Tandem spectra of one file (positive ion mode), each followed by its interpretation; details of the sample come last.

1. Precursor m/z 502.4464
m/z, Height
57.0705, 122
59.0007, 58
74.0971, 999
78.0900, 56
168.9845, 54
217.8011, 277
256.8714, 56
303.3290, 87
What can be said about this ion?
Tentative composition C29H60NO5+. (p = 0.65). Retention time: 11.3 min.
Peaks:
- m/z 74.0971 C4H12N+
- m/z 57.0705 C4H9+

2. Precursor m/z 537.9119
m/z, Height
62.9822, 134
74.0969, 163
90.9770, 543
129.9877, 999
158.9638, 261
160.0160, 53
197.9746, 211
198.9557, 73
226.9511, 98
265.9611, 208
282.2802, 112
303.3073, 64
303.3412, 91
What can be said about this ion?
Likely inorganic or metal-containing ion. (p = 0.80). Retention time: 11.9 min.

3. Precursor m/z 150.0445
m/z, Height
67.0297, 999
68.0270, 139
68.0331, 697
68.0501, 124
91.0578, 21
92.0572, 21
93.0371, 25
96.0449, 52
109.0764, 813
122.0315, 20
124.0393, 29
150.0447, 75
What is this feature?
By mass alone: 96.0449 C5H6NO+. No confident formula. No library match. Retention time: 15.4 min.

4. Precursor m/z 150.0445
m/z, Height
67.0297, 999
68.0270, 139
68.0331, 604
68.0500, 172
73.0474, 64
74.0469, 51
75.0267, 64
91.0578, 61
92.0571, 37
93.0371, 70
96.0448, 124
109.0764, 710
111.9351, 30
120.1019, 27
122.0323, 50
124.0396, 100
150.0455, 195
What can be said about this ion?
By mass alone: 96.0448 C5H6NO+, 68.0500 C4H6N+. No confident formula. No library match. Retention time: 15.9 min.

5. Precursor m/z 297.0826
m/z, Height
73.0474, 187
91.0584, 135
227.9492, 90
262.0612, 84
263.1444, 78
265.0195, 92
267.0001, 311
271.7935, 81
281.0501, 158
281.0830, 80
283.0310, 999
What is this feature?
Probably not a sample metabolite as such: iron adduct ion, FeC10H25O4S+. (p = 0.68). Retention time: 14.6 min.

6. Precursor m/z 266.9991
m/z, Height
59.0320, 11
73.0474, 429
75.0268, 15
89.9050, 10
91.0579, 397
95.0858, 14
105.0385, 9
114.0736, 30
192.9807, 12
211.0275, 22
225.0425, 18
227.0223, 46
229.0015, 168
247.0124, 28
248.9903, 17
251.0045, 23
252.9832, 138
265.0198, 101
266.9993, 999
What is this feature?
Likely metal adduct ion. (p = 0.59). Retention time: 14.2 min.

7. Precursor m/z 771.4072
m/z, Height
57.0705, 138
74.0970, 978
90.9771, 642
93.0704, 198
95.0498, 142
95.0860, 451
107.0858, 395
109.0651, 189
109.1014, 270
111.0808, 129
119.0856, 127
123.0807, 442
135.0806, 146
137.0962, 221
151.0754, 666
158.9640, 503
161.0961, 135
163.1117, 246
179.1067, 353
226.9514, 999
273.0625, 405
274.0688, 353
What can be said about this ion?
By mass alone: 163.1117 C11H15O+, 137.0962 C9H13O+, 135.0806 C9H11O+, 123.0807 C8H11O+, 119.0856 C9H11+, 111.0808 C7H11O+, 109.1014 C8H13+, 109.0651 C7H9O+, 107.0858 C8H11+, 95.0860 C7H11+, 93.0704 C7H9+, 74.0970 C4H12N+. No confident formula. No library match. Retention time: 12.1 min.

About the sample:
Acquired on: Q Exactive HF
Study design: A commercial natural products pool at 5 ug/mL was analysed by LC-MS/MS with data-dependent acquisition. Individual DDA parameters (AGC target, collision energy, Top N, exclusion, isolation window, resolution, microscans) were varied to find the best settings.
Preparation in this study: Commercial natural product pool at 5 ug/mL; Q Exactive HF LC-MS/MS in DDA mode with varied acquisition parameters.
Method: DDA, AGC target 1E5
Material: commercial natural products pool
Dose: 5 ug/mL
Data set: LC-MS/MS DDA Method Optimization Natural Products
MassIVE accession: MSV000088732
